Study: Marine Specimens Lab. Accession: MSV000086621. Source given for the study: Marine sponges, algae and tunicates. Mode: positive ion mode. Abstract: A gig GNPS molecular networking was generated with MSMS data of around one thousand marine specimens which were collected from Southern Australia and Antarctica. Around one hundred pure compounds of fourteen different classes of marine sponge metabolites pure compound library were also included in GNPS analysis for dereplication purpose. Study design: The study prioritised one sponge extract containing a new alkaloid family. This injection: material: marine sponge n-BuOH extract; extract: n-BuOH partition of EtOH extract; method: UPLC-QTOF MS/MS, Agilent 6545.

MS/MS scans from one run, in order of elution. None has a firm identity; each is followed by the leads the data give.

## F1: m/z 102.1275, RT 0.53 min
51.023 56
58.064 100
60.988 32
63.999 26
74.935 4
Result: Ion C6H16N+, likely [M+H]+ of C6H15N; structure open.

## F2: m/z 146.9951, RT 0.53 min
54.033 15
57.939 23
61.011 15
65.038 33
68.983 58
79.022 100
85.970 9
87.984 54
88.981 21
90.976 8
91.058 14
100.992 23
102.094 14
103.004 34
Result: Likely inorganic or metal-containing ion. A better scan would help confirm this. (p = 0.76)

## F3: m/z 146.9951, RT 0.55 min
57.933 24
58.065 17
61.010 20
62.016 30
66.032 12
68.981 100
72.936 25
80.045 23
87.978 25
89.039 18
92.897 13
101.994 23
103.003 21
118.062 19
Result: Likely inorganic or metal-containing ion. A better scan would help confirm this. (p = 0.76)

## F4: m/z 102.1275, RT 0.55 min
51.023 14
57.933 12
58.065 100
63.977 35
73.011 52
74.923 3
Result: Ion C6H16N+, likely [M+H]+ of C6H15N; structure open.

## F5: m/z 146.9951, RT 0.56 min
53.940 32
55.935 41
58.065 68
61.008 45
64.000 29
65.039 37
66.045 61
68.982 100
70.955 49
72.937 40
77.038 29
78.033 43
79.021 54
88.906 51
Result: Likely inorganic or metal-containing ion. A better scan would help confirm this. (p = 0.77)

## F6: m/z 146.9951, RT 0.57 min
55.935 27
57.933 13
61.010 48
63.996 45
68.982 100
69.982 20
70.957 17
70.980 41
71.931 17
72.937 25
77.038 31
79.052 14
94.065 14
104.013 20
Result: Likely inorganic or metal-containing ion. A better scan would help confirm this. (p = 0.78)

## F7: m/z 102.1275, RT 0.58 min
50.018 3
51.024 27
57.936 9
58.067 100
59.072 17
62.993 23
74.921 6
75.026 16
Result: The ion is C6H16N+. A better scan would help confirm this. Much of the strong signal is not assigned to this ion.

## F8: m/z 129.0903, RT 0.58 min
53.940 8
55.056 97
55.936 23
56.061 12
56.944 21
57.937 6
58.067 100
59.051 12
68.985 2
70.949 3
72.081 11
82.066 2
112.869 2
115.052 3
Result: Tentative composition C7H13O2+. A better scan would help confirm this. Much of the strong signal is not assigned to this ion.

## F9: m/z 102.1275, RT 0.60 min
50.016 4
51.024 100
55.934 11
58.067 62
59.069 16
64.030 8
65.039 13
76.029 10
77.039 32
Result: The ion is C6H16N+. A better scan would help confirm this. Much of the strong signal is not assigned to this ion.

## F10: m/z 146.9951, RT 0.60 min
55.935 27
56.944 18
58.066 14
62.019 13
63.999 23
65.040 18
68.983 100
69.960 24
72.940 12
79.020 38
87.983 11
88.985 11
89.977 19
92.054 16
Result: Likely inorganic or metal-containing ion. A better scan would help confirm this. (p = 0.77)

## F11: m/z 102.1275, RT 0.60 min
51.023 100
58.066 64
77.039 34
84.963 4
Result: Ion C6H16N+, likely [M+H]+ of C6H15N; structure open.

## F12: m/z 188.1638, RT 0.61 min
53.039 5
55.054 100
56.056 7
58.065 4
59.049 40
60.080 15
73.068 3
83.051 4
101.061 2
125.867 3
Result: Ion C10H22NO2+, likely [M]+ of C10H22NO2; structure open. Class: Fatty Acyls. (p = 0.89).
Assigned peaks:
  53.039 C4H5+
  55.054 C4H7+
  59.049 C3H7O+
  60.080 C3H10N+
Possible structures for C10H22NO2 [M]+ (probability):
  CCOC(=O)CCCC[N+](C)(C)C (in silico) (0.18)
  other (0.82)

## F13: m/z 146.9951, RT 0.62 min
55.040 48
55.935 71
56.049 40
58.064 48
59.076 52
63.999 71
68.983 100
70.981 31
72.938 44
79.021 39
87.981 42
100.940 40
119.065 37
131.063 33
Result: Likely inorganic or metal-containing ion. A better scan would help confirm this. (p = 0.78)

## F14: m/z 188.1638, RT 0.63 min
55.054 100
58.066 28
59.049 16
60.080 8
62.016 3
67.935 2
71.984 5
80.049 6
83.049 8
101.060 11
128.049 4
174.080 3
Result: Ion C10H22NO2+, likely [M]+ of C10H22NO2; structure open. Class: Fatty Acyls. (p = 0.88).
Assigned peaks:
  55.054 C4H7+
  58.066 C3H8N+
  59.049 C3H7O+
  60.080 C3H10N+
  80.049 C5H6N+
  83.049 C5H7O+
  101.060 C5H9O2+ loss of C5H13N
Possible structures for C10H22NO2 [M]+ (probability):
  CCOC(=O)CCCC[N+](C)(C)C (in silico) (0.18)
  other (0.82)

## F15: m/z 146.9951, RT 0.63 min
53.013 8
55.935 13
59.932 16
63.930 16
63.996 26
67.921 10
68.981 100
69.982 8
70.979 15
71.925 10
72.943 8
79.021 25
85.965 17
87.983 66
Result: Likely inorganic or metal-containing ion. A better scan would help confirm this. (p = 0.77)

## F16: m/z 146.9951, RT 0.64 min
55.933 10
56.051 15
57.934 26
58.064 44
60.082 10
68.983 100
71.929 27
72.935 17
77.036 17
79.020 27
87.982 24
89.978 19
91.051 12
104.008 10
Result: Likely inorganic or metal-containing ion. A better scan would help confirm this. (p = 0.78)

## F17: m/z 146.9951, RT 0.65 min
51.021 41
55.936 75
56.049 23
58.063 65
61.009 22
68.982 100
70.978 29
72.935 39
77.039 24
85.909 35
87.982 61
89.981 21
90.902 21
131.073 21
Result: Likely inorganic or metal-containing ion. A better scan would help confirm this. (p = 0.78)

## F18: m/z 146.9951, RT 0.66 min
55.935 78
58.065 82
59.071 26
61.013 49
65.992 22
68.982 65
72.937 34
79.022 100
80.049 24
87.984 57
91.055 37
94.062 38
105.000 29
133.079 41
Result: Likely inorganic or metal-containing ion. A better scan would help confirm this. (p = 0.78)

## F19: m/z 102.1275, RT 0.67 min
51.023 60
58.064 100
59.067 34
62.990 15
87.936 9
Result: Likely Triethylamine, CCN(CC)CC (C6H15N, [M+H]+).

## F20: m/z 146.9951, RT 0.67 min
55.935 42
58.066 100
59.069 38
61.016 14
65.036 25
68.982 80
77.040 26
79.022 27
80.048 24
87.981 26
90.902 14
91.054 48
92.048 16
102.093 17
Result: Likely inorganic or metal-containing ion. A better scan would help confirm this. (p = 0.77)

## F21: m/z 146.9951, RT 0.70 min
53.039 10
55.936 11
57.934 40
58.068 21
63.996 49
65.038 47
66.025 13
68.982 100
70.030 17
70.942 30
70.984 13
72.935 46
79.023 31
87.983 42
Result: Likely inorganic or metal-containing ion. A better scan would help confirm this. (p = 0.78)

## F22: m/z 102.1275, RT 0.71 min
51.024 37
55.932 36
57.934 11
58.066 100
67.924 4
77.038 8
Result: Ion C6H16N+, likely [M+H]+ of C6H15N; structure open. Class: Organonitrogen compounds. A better scan would help confirm this. (p = 0.91).
Assigned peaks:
  58.066 C3H8N+ loss of C3H8
Possible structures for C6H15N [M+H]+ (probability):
  Triethylamine, CCN(CC)CC (0.35)
  Dipropylamine, CCCNCCC (0.09)
  1,3-Dimethylbutylamine, CC(C)CC(C)N (0.07)
  N,N-dimethylbutylamine, CCCCN(C)C (0.07)
  hexylamine, CCCCCCN (0.06)
  other (0.36)

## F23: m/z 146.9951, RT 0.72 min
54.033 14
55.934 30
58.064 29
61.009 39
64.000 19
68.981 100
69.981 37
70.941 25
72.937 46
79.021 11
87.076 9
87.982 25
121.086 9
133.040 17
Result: Likely inorganic or metal-containing ion. A better scan would help confirm this. (p = 0.77)

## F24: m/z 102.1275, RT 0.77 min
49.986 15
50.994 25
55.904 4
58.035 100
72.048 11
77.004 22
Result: Tentative composition C6H16N+. Much of the strong signal is not assigned to this ion.

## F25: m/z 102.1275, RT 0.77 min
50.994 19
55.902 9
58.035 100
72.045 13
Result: Tentative composition C6H16N+. Much of the strong signal is not assigned to this ion.

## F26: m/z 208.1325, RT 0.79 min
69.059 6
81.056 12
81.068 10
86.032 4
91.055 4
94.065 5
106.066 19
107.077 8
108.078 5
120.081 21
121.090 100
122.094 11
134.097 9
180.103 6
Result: The ion is C12H18NO2+. A better scan would help confirm this.

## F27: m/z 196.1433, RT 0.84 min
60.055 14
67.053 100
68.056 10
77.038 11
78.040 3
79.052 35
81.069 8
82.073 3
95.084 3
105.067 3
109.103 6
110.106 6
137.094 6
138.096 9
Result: Tentative composition C10H18N3O+. This ion alone may not settle the call. (p = 0.76).
Assigned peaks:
  67.053 C5H7+
  77.038 C6H5+
  81.069 C6H9+

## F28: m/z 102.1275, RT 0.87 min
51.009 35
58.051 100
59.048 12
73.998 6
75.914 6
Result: Tentative composition C6H16N+. Much of the strong signal is not assigned to this ion.

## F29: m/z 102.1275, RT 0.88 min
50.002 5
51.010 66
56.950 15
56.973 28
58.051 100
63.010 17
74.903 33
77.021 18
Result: Tentative composition C6H16N+. Much of the strong signal is not assigned to this ion.
